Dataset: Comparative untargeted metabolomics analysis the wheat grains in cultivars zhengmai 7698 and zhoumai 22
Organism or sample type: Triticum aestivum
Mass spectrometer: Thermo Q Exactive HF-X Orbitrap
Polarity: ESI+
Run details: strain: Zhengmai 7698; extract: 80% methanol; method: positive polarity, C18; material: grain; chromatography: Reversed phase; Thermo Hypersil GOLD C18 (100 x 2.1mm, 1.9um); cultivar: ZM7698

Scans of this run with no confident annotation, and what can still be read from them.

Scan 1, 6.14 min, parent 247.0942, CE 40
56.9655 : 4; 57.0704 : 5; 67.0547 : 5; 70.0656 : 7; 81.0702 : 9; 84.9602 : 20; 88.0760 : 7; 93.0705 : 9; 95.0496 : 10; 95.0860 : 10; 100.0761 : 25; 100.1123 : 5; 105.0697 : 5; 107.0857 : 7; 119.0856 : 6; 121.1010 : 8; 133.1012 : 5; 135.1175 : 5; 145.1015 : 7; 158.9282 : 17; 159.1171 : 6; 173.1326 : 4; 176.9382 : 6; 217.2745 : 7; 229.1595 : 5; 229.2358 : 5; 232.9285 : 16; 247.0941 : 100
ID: Small ions: 145.1015 C11H13+, 135.1175 C10H15+, 133.1012 C10H13+, 121.1010 C9H13+, 119.0856 C9H11+, 107.0857 C8H11+, 105.0697 C8H9+, 100.1123 C6H14N+, 100.0761 C5H10NO+, 95.0860 C7H11+, 95.0496 C6H7O+, 93.0705 C7H9+, 88.0760 C4H10NO+, 81.0702 C6H9+, 70.0656 C4H8N+, 67.0547 C5H7+, 57.0704 C4H9+. Possible markers: 70.0656 (proline immonium). No formula scored well. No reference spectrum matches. The spectrum may be mixed.

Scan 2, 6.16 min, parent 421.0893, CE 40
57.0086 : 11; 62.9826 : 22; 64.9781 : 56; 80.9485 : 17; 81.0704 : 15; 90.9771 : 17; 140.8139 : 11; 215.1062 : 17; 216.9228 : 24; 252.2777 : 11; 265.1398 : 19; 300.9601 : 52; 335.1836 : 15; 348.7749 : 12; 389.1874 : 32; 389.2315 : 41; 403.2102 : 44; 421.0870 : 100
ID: The ion is C21H18NaO8+. This ion alone may not settle the call. The spectrum may be mixed.

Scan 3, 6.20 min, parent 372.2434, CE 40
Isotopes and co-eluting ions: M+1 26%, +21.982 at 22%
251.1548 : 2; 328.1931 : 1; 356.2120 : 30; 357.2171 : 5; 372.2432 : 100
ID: Likely Gentian violet cation, CN(C)c1ccc(C(=C2C=CC(=[N+](C)C)C=C2)c2ccc(N(C)C)cc2)cc1 (C25H30N3, [M]+). Likely class: Benzene and substituted derivatives. Estimated probability 0.89.
Structure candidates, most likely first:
  Gentian violet cation, CN(C)c1ccc(C(=C2C=CC(=[N+](C)C)C=C2)c2ccc(N(C)C)cc2)cc1 as [M]+ (89%)
  methylrosaniline, CN(C)c1ccc(C(O)(c2ccc(N(C)C)cc2)c2ccc(N(C)C)cc2)cc1 as [M+H-H2O]+ (4%)
  other (7%)
Peak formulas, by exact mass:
  m/z 251.1548 C17H19N2+ loss of C8H11N
  m/z 356.2120 C24H26N3+ loss of CH4
  m/z 372.2432 precursor

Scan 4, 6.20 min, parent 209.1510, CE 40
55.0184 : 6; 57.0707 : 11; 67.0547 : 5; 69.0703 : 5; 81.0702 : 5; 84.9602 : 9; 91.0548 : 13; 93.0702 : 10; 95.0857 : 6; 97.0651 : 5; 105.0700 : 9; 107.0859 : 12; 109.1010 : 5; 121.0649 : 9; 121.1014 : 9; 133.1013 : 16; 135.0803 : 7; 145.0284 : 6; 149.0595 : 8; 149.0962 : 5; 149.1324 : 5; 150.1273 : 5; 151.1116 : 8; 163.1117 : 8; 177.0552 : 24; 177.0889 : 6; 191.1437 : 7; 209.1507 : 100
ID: Small ions: 133.1013 C10H13+, 69.0703 C5H9+, 57.0707 C4H9+. No formula scored well. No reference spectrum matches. The spectrum may be mixed.

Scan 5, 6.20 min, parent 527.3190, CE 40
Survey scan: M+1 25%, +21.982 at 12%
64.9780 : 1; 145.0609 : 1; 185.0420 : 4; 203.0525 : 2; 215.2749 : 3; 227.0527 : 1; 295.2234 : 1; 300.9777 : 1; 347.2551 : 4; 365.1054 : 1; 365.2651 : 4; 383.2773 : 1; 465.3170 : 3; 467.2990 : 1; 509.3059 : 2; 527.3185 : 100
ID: The ion is C26H48NaO9+. A better scan would help confirm this.

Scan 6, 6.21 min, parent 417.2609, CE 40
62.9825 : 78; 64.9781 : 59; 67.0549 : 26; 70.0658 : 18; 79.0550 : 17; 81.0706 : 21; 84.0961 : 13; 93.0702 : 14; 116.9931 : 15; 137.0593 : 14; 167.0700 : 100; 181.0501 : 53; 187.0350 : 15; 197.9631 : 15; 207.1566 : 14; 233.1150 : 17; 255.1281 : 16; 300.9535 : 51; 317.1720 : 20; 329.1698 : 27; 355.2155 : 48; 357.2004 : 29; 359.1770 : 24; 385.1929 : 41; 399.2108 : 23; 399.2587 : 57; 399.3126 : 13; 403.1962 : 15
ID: Small ions: 93.0702 C7H9+, 81.0706 C6H9+, 79.0550 C6H7+, 70.0658 C4H8N+, 67.0549 C5H7+. Possible markers: 70.0658 (proline immonium). No formula scored well. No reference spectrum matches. The spectrum may be mixed.

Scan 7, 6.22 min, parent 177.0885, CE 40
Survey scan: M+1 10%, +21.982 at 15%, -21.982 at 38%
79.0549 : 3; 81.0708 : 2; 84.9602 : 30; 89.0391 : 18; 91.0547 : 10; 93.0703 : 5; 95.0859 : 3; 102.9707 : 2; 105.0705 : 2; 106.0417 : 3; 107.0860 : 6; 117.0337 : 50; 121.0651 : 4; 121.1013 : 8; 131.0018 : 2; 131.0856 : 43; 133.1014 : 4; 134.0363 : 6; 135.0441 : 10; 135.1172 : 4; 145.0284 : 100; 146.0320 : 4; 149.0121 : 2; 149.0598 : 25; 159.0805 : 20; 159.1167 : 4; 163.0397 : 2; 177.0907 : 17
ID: Small ions: 121.1013 C9H13+, 107.0860 C8H11+, 93.0703 C7H9+. No formula scored well. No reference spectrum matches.

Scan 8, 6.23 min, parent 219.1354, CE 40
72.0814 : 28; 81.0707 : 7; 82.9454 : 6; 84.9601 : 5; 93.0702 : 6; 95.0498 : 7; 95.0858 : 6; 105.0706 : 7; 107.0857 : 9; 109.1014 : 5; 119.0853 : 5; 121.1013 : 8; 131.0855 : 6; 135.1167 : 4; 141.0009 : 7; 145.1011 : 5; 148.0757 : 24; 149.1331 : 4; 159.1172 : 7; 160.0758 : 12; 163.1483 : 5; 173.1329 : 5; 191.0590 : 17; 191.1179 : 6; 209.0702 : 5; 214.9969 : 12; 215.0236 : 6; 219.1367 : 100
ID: The ion is C12H20NaO2+. This ion alone may not settle the call. The spectrum may be mixed.

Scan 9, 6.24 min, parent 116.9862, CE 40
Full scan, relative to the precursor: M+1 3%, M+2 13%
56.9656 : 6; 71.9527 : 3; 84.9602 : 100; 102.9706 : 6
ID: Reads as inorganic or metal-containing ion. Estimated probability 0.80.

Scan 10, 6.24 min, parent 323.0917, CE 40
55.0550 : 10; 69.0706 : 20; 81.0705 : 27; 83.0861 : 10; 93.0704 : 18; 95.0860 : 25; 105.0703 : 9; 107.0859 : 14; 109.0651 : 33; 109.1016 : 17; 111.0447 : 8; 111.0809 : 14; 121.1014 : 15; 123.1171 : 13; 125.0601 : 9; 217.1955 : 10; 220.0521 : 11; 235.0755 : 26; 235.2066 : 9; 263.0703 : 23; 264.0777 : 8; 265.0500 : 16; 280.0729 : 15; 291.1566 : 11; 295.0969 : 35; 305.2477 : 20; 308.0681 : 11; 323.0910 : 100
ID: Best ion formula, uncertain: C19H15O5+. May be an in-source fragment. Estimated probability 0.59. The spectrum may be mixed.
Peak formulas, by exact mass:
  m/z 55.0550 C4H7+
  m/z 93.0704 C7H9+
  m/z 105.0703 C8H9+
  m/z 109.0651 C7H9O+
  m/z 111.0447 C6H7O2+
  m/z 125.0601 C7H9O2+ loss of C12H6O3
  m/z 220.0521 C15H8O2+•
  m/z 235.0755 C16H11O2+ loss of C3H4O3
  m/z 263.0703 C17H11O3+ loss of C2H4O2
  m/z 264.0777 C17H12O3+•
  m/z 265.0500 C16H9O4+ loss of C3H6O
  m/z 280.0729 C17H12O4+•
  m/z 295.0969 C18H15O4+ loss of CO
  m/z 308.0681 C18H12O5+•
  m/z 323.0910 precursor

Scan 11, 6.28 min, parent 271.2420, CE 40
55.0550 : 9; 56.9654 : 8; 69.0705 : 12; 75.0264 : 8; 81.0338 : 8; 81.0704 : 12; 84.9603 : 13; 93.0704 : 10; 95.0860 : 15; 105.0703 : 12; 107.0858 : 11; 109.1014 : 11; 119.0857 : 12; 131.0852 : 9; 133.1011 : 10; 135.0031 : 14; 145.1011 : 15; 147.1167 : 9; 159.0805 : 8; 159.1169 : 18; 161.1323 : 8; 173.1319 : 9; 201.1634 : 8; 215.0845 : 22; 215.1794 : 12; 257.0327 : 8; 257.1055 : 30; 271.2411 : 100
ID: Neutral losses: C4H8 to 215.1794. Small ions: 161.1323 C12H17+, 159.1169 C12H15+, 147.1167 C11H15+, 145.1011 C11H13+, 133.1011 C10H13+, 131.0852 C10H11+, 119.0857 C9H11+, 109.1014 C8H13+, 107.0858 C8H11+, 105.0703 C8H9+, 95.0860 C7H11+, 93.0704 C7H9+, 81.0704 C6H9+, 69.0705 C5H9+, 55.0550 C4H7+. No formula scored well. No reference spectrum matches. The spectrum may be mixed.

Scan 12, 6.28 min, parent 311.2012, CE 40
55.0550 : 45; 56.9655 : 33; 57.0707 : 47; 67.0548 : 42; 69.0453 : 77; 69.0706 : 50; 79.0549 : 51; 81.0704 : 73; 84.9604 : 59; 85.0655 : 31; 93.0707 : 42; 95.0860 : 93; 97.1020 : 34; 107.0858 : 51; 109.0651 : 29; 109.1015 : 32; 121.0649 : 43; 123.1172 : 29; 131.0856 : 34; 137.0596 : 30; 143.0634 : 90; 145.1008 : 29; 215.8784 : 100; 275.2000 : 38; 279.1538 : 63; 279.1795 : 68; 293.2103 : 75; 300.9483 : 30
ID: Best ion formula, uncertain: C21H27O2+. This spectrum alone may not be enough to confirm it. Estimated probability 0.63. The spectrum may be mixed.
Peak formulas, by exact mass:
  m/z 55.0550 C4H7+
  m/z 57.0707 C4H9+
  m/z 67.0548 C5H7+
  m/z 69.0706 C5H9+
  m/z 79.0549 C6H7+
  m/z 81.0704 C6H9+
  m/z 85.0655 C5H9O+
  m/z 93.0707 C7H9+
  m/z 95.0860 C7H11+
  m/z 97.1020 C7H13+
  m/z 107.0858 C8H11+
  m/z 109.0651 C7H9O+
  m/z 109.1015 C8H13+
  m/z 121.0649 C8H9O+ loss of C13H18O
  m/z 123.1172 C9H15+ loss of C12H12O2
  m/z 131.0856 C10H11+ loss of C11H16O2
  m/z 137.0596 C8H9O2+ loss of C13H18
  m/z 145.1008 C11H13+ loss of C10H14O2

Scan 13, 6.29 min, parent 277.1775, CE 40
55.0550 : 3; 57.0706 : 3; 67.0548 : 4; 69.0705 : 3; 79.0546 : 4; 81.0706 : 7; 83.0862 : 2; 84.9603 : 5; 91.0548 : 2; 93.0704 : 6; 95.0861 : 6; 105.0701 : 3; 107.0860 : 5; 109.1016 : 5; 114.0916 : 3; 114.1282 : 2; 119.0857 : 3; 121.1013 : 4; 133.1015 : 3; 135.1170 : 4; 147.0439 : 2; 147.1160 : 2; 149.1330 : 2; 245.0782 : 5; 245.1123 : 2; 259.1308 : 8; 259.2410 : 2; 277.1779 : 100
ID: Likely formula C15H26O3 ([M+Na]+, ion C15H26NaO3+). A better scan would help confirm this. Estimated probability 0.76. The spectrum may be mixed.
Peak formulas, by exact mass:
  m/z 55.0550 C4H7+
  m/z 57.0706 C4H9+
  m/z 67.0548 C5H7+
  m/z 69.0705 C5H9+
  m/z 79.0546 C6H7+ loss of C9H19NaO3
  m/z 81.0706 C6H9+ loss of C9H17NaO3
  m/z 83.0862 C6H11+ loss of C9H15NaO3
  m/z 91.0548 C7H7+ loss of C8H19NaO3
  m/z 93.0704 C7H9+ loss of C8H17NaO3
  m/z 95.0861 C7H11+ loss of C8H15NaO3
  m/z 105.0701 C8H9+ loss of C7H17NaO3
  m/z 107.0860 C8H11+ loss of C7H15NaO3
  m/z 109.1016 C8H13+ loss of C7H13NaO3
  m/z 119.0857 C9H11+ loss of C6H15NaO3
  m/z 121.1013 C9H13+ loss of C6H13NaO3
  m/z 133.1015 C10H13+ loss of C5H13NaO3
  m/z 135.1170 C10H15+ loss of C5H11NaO3
  m/z 149.1330 C11H17+ loss of C4H9NaO3
  m/z 277.1779 precursor

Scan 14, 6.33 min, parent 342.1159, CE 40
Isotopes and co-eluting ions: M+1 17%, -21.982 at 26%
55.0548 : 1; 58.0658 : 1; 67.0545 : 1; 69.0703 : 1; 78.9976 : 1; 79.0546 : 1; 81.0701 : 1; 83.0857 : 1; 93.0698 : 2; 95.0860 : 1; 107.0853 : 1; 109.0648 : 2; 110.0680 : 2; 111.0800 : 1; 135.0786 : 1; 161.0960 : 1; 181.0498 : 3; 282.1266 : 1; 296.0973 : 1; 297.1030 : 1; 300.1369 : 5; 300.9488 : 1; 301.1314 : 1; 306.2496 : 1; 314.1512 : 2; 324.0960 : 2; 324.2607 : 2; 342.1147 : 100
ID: Small ions: 107.0853 C8H11+, 95.0860 C7H11+, 93.0698 C7H9+, 83.0857 C6H11+, 81.0701 C6H9+, 79.0546 C6H7+, 69.0703 C5H9+, 67.0545 C5H7+, 58.0658 C3H8N+, 55.0548 C4H7+. No formula scored well. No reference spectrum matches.

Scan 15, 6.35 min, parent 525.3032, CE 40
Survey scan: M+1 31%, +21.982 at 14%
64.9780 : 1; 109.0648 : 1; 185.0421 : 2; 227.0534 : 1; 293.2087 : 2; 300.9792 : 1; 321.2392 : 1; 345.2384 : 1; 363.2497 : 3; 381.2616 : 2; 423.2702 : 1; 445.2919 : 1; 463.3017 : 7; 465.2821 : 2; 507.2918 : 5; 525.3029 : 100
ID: Likely formula C26H46O9 ([M+Na]+, ion C26H46NaO9+). Estimated probability 0.98.
Peak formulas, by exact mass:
  m/z 109.0648 C7H9O+
  m/z 185.0421 C6H10NaO5+
  m/z 227.0534 C8H12NaO6+
  m/z 293.2087 C16H30NaO3+
  m/z 381.2616 C20H38NaO5+ loss of C6H8O4
  m/z 445.2919 C25H42NaO5+ loss of CH4O4
  m/z 465.2821 C24H42NaO7+ loss of C2H4O2
  m/z 507.2918 C26H44NaO8+ loss of H2O
  m/z 525.3029 precursor

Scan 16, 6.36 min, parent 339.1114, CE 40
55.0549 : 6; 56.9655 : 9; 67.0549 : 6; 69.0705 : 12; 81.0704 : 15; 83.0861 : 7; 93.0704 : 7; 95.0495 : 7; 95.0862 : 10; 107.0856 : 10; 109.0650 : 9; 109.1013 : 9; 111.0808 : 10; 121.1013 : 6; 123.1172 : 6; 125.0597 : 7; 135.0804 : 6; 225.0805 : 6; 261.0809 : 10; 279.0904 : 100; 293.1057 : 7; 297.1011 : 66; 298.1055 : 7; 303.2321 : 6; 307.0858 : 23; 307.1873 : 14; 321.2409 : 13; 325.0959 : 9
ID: Neutral losses: C2H2O to 297.1011, C2H4O2 to 279.0904. Tentative formulas, best first: C13H23O8S+ (score 0.85, explains 83%). If right, neutral C13H22O8S, [M+H]+. If C13H23O8S+: peaks explained: 325.0959 C12H21O8S+, 307.0858 C12H19O7S+, 297.1011 C11H21O7S+, 293.1057 C12H21O6S+, 279.0904 C11H19O6S+, 261.0809 C11H17O5S+, 225.0805 C8H17O5S+, 135.0804 C9H11O+, 125.0597 C7H9O2+, 123.1172 C9H15+, 121.1013 C9H13+, 111.0808 C7H11O+, 109.1013 C8H13+, 109.0650 C7H9O+, 107.0856 C8H11+, 95.0862 C7H11+, 95.0495 C6H7O+, 93.0704 C7H9+, 83.0861 C6H11+, 81.0704 C6H9+, 69.0705 C5H9+, 67.0549 C5H7+, 55.0549 C4H7+. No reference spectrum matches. The spectrum may be mixed.

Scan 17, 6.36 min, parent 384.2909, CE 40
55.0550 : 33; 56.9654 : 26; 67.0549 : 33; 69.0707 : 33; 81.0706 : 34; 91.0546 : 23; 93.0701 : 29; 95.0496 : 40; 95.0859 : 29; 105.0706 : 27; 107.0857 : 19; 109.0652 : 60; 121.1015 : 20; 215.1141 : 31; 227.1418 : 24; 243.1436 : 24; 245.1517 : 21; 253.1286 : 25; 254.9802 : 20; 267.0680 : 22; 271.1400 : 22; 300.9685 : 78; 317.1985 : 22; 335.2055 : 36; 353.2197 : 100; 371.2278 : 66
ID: Small ions: 121.1015 C9H13+, 109.0652 C7H9O+, 107.0857 C8H11+, 105.0706 C8H9+, 95.0859 C7H11+, 95.0496 C6H7O+, 93.0701 C7H9+, 91.0546 C7H7+, 81.0706 C6H9+, 69.0707 C5H9+, 67.0549 C5H7+, 55.0550 C4H7+. Possible markers: 91.0546 (benzyl or tropylium). No formula scored well. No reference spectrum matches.

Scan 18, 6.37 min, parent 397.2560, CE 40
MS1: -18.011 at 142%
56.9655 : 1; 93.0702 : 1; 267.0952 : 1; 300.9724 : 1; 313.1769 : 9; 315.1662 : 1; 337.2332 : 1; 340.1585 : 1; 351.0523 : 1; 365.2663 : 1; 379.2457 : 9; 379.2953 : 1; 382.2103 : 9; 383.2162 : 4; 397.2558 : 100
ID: The ion is C20H38NaO6+. A better scan would help confirm this. Estimated probability 0.94.
Peak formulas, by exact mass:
  m/z 93.0702 C7H9+
  m/z 379.2457 C20H36NaO5+ loss of H2O
  m/z 397.2558 precursor

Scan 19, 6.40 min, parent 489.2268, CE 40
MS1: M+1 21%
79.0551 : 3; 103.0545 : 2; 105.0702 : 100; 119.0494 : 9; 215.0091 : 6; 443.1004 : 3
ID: Small ions: 105.0702 C8H9+. Tentative formulas, best first: C22H37N2O8S+ (score 0.10, explains 84%). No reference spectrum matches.
